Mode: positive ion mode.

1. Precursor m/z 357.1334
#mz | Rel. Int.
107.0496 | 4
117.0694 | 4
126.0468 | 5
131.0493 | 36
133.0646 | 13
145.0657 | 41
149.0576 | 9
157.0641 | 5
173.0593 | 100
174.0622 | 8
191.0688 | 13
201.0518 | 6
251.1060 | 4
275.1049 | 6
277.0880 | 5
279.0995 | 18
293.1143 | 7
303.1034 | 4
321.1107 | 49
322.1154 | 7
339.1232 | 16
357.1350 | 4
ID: C20H21O6+; most likely C20H20O6 as [M+H]+. No structure assigned. (p = 0.76). It comes off at 3.6 min.
Fragment ions: m/z 357.1350 C20H21O6+ (precursor); m/z 339.1232 C20H19O5+ loss of H2O; m/z 321.1107 C20H17O4+ loss of 2 H2O; m/z 279.0995 C18H15O3+ loss of C2H6O3; m/z 275.1049 C19H15O2+ loss of CH6O4; m/z 251.1060 C17H15O2+; m/z 191.0688 C11H11O3+; m/z 173.0593 C11H9O2+; m/z 157.0641 C11H9O+; m/z 133.0646 C9H9O+; m/z 131.0493 C9H7O+; m/z 117.0694 C9H9+; m/z 107.0496 C7H7O+

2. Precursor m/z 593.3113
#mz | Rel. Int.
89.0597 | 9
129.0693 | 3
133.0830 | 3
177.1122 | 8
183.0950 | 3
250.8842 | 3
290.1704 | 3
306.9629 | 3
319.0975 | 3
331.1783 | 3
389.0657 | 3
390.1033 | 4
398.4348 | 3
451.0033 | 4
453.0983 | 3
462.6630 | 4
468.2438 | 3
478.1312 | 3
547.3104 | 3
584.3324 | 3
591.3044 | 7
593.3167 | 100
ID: Best ion formula, uncertain: C26H50NaO13+. Another ion of the same compound would help confirm this. It comes off at 3.6 min.

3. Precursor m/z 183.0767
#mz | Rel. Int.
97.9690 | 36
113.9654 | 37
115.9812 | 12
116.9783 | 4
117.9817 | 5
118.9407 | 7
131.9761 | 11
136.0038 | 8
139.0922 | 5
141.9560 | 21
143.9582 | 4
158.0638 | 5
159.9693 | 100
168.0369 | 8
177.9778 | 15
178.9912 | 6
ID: Best ion formula, uncertain: C6H16O4P+. The call may need more than this one scan. Much of the strong signal is not assigned to this ion. It comes off at 0.7 min.

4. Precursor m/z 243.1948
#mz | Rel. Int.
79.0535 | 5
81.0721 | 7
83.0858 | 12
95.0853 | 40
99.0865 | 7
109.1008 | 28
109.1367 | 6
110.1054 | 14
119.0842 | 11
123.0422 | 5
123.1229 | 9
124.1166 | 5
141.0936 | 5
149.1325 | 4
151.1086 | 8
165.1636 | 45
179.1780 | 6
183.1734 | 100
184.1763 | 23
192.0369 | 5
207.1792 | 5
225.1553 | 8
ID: C14H27O3+; most likely C14H26O3 as [M+H]+. No structure assigned. This scan alone may not settle the call. (p = 0.71). It comes off at 5.8 min.
Fragment ions: m/z 183.1734 C12H23O+ loss of C2H4O2; m/z 179.1780 C13H23+ loss of CH2O2 + H2O; m/z 165.1636 C12H21+ loss of C2H6O3; m/z 149.1325 C11H17+ loss of C3H10O3; m/z 109.1008 C8H13+; m/z 95.0853 C7H11+; m/z 83.0858 C6H11+; m/z 79.0535 C6H7+

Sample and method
Source: Homo sapiens
MS platform: maXis
Study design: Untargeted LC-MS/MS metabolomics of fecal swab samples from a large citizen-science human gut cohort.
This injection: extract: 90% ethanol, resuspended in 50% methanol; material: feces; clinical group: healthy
Dataset: AmericanGut3K dataset
Keywords: Fecal
